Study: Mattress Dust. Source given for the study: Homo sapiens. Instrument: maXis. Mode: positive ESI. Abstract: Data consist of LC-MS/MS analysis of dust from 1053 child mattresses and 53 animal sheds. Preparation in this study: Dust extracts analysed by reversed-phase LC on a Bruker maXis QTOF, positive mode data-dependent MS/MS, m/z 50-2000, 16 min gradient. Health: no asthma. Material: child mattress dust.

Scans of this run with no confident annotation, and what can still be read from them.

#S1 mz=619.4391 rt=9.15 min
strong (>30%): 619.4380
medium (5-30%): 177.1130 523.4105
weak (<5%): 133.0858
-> Ion C31H64NaO10+, likely [M+Na]+ of C31H64O10; structure open. Likely class: Organooxygen compounds. Another ion of the same compound would help confirm this. Confidence 0.92.

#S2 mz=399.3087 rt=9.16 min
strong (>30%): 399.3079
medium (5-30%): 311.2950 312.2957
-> Tentatively 2-[2-[2-(2-tridecan-7-yloxyethoxy)ethoxy]ethoxy]ethanol, CCCCCCC(CCCCCC)OCCOCCOCCOCCO or a related isomer (C21H44O5, [M+Na]+). Likely class: Organooxygen compounds. Another ion of the same compound would help confirm this. Confidence 0.52.

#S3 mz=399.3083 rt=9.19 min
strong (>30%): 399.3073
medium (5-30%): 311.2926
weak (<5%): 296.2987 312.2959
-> Tentatively 2-[2-[2-(2-tridecan-7-yloxyethoxy)ethoxy]ethoxy]ethanol, CCCCCCC(CCCCCC)OCCOCCOCCOCCO or a related isomer (C21H44O5, [M+Na]+). Likely class: Organooxygen compounds. Another ion of the same compound would help confirm this. Confidence 0.52.

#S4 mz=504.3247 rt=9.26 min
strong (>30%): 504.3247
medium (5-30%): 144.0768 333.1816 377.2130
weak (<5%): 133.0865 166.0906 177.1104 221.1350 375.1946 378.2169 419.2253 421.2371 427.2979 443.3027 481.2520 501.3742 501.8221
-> Tentative formulas, best first: C29H47NO4P+, score 0.59. Top candidate: [M+H]+ of C29H46NO4P.

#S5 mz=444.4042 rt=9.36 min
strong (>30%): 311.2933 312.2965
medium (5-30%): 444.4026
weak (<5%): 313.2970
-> Ion formula probably C26H54NO4+. Confidence 0.68.
Ranked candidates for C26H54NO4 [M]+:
CCCCCCCCCCCCCCCCCC(=O)OCC[N+](C)(C)CCOCCO (in silico) (11%)
none of these (89%)

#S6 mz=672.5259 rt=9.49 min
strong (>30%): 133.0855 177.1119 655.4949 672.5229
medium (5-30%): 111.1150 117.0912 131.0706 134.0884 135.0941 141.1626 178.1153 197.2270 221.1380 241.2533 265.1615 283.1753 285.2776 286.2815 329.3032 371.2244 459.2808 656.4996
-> Losses from the precursor: NH3 to 655.4949. Fragments: 655.4949 C34H71O11+, 285.2776 C18H37O2+. Tentatively CCCCCCCCCCCCCCOCCOCCOCCOCCOCCOCCOCCOCCOCCOCCO or a related isomer (C34H70O11, [M+NH4]+). Likely class: Organooxygen compounds. Confidence 0.51.
Ranked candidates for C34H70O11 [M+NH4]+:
CCCCCCCCCCCCCCOCCOCCOCCOCCOCCOCCOCCOCCOCCOCCO (51%)
none of these (49%)

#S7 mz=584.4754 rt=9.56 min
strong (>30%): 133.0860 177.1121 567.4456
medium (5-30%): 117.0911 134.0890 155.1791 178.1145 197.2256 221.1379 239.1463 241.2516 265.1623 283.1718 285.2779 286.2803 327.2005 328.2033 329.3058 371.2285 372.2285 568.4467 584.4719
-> Losses from the precursor: NH3 to 567.4456. Main product ions: 567.4456 C30H63O9+, 371.2285 C16H35O9+, 285.2779 C18H37O2+, 197.2256 C14H29+. Tentatively CCCCCCCCCCCCCCOCCOCCOCCOCCOCCOCCOCCOCCO or a related isomer (C30H62O9, [M+NH4]+). Likely class: Organooxygen compounds. Confidence 0.52.
Ranked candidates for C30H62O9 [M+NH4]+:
CCCCCCCCCCCCCCOCCOCCOCCOCCOCCOCCOCCOCCO (52%)
none of these (48%)

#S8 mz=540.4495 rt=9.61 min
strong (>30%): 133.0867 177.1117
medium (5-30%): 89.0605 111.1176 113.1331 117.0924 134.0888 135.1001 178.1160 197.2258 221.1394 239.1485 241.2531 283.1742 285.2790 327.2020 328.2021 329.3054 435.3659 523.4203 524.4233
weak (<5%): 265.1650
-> Losses from the precursor: NH3 to 523.4203. Ion C28H62NO8+, likely [M+NH4]+ of C28H58O8; structure open. Likely class: Organooxygen compounds. This scan alone may not settle the call. Confidence 0.83.
Ranked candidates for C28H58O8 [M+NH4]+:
CCCCCCCCCCCCCCOCCOCCOCCOCCOCCOCCOCCO (36%)
none of these (64%)
